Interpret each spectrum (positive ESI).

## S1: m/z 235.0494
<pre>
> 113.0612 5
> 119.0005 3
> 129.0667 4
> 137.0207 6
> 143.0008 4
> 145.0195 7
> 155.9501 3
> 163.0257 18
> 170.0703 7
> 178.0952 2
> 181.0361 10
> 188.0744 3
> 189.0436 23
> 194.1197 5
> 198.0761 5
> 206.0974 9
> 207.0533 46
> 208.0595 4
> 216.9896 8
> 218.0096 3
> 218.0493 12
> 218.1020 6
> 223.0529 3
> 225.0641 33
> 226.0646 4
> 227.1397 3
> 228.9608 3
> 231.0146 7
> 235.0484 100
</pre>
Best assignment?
Likely metal adduct ion. A better scan would help confirm this. Confidence 0.88. Retention time: 0.5 min.

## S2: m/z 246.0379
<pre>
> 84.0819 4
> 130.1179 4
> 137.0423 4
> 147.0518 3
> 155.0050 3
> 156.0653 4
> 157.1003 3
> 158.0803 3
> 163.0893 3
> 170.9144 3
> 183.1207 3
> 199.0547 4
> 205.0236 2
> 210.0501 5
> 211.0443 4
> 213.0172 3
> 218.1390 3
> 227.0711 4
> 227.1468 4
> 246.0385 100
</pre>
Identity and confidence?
Ion formula probably C10H9NNaO5+. This ion alone may not settle the call. Retention time: 0.6 min.

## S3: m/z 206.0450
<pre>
> 110.0361 5
> 113.0378 14 "C9H5+"
> 128.9879 9
> 129.0550 6
> 130.0311 8
> 131.0014 5
> 134.0632 9
> 144.0222 9
> 144.0427 10
> 144.9894 8
> 158.0796 12
> 162.0548 100 "C9H8NO2+"
> 163.0577 24
> 171.0670 8
> 179.0466 8
> 185.0529 9
> 188.0930 14
> 193.1583 6
</pre>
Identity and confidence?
Ion formula probably C10H8NO4+. Confidence 0.73. Retention time: 0.6 min.

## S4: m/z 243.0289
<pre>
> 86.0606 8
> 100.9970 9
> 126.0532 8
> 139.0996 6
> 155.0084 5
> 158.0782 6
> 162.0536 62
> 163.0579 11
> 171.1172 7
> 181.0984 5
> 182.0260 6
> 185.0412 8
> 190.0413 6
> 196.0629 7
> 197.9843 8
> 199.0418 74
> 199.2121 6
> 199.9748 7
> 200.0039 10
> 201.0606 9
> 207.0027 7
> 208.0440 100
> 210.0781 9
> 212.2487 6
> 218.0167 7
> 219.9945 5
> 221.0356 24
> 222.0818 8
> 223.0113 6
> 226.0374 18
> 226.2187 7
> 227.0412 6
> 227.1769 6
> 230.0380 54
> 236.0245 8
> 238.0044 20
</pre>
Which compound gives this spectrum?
Fragments with one fitting formula: 86.0606 C4H8NO+. Retention time: 0.6 min.

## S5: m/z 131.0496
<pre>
> 78.9972 10
> 86.0956 9
> 103.0542 100 "C8H7+"
> 131.0489 48 "C9H7O+ (precursor)"
</pre>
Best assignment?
Ion C9H7O+, likely [M+H]+ of C9H6O; structure open. Confidence 0.83. Retention time: 0.7 min.
Ranked candidates for C9H8O2 [M+H-H2O]+: Cinnamic acid, O=C(O)C=Cc1ccccc1 (14%); other (86%)

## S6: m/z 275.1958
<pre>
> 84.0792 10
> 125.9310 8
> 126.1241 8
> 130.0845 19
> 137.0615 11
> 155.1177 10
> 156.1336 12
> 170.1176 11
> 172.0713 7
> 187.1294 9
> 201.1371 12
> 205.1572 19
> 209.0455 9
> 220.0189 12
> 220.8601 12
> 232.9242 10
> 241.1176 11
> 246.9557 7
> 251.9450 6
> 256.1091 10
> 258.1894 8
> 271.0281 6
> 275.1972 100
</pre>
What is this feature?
Ion formula probably C13H27N2O4+. A better scan would help confirm this. Retention time: 0.8 min.

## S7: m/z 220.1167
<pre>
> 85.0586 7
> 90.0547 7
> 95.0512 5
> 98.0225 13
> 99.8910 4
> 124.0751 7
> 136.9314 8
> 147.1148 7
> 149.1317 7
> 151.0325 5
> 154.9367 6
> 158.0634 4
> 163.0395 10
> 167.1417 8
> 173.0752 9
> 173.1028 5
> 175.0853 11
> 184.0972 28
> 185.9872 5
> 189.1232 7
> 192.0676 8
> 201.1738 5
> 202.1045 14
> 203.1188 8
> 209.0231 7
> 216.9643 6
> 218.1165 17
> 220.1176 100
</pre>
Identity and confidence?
Ion formula C9H18NO5+; adduct and structure open. A better scan would help confirm this. Retention time: 0.9 min.

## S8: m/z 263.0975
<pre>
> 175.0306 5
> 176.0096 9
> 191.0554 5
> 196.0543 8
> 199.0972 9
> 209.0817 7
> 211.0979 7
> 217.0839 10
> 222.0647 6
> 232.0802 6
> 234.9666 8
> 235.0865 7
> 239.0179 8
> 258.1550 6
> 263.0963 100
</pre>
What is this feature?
Ion formula probably C12H15N4OS+. A better scan would help confirm this. Retention time: 0.9 min.

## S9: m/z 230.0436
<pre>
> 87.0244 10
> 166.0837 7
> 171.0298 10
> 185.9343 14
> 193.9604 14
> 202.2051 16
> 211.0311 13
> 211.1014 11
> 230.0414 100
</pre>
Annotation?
Ion formula probably C10H9NNaO4+. This ion alone may not settle the call. Retention time: 1.0 min.

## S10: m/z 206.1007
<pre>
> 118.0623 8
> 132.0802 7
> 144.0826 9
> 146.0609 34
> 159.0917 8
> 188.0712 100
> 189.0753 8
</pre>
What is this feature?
Ion formula probably C8H16NO5+. The call may need more than this one scan. Some main peaks are unassigned, so the spectrum may be mixed. Retention time: 1.4 min.

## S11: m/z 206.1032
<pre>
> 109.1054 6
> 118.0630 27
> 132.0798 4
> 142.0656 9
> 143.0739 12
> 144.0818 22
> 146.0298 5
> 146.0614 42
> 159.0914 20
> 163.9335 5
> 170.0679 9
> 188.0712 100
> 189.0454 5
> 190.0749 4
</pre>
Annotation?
Fragments with one fitting formula: 159.0914 C10H11N2+. Retention time: 1.5 min.

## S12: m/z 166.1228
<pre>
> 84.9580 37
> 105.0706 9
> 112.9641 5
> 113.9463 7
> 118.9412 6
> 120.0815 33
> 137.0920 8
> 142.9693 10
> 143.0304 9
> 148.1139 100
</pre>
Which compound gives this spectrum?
Ion formula probably C10H16NO+. A better scan would help confirm this. Retention time: 1.5 min.

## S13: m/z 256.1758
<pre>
> 89.0600 22 "C4H9O2+ (*CCOCCO)"
> 133.0874 13
> 177.1097 9
> 195.1232 5 "C8H19O5+ (*OCCOCCOCCOCCO)"
> 239.1493 100 "C10H23O6+"
> 240.1539 12
</pre>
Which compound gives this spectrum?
[M+NH4]+ of C10H22O6, probably pentaethylene glycol, OCCOCCOCCOCCOCCO. Likely class: Organooxygen compounds. Confidence 0.75. Retention time: 1.7 min.
Ranked candidates for C10H22O6 [M+NH4]+: pentaethylene glycol, OCCOCCOCCOCCOCCO (75%); other (25%)

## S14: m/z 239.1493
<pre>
> 88.9872 6 "C2HO4+"
> 89.0601 100 "C4H9O2+ (*CCOCCO)"
> 90.0621 8
> 107.0705 5 "C4H11O3+ (*OCCOCCO)"
> 133.0857 75
> 134.0912 9
> 151.0972 19
> 177.1106 12
> 195.1245 4
> 210.9250 4
> 239.1491 70 "C10H23O6+ (precursor)"
</pre>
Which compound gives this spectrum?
[M+H]+ of C10H22O6, probably pentaethylene glycol, OCCOCCOCCOCCOCCO. Likely class: Organooxygen compounds. A better scan would help confirm this. Confidence 0.86. Retention time: 1.8 min.
Ranked candidates for C10H22O6 [M+H]+: pentaethylene glycol, OCCOCCOCCOCCOCCO (86%); other (14%)

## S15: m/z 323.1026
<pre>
> 124.9911 4
> 135.0797 7
> 145.0172 7
> 163.0241 10
> 182.0387 9
> 184.9989 4
> 189.0435 17
> 190.0472 8
> 200.9722 5
> 206.0944 5
> 207.0529 18 "C10H9NO4+•"
> 209.9601 6
> 215.0611 4
> 218.9807 6
> 225.0636 4
> 225.1146 7
> 227.1513 5
> 233.0646 7
> 234.0780 6
> 251.0831 30
> 277.0963 100 "C17H13N2O2+"
> 278.0972 14
> 295.1030 29
> 306.9761 5
> 321.2525 4
> 323.1035 13 "C18H15N2O4+ (precursor)"
</pre>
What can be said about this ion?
Ion formula probably C18H15N2O4+. A better scan would help confirm this. Confidence 0.77. Retention time: 1.8 min.

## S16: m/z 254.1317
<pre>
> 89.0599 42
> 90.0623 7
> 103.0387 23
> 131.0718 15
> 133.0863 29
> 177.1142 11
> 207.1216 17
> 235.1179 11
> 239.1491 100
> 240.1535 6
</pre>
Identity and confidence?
No annotation. Retention time: 1.8 min.

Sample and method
Organism or sample type: Homo sapiens
Instrument: maXis impact HD
Method: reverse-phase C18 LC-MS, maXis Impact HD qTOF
Material: stool (fecal swab)
Extract: 90% ethanol-water
Dataset: American Gut Phase 1 - Metabolomics
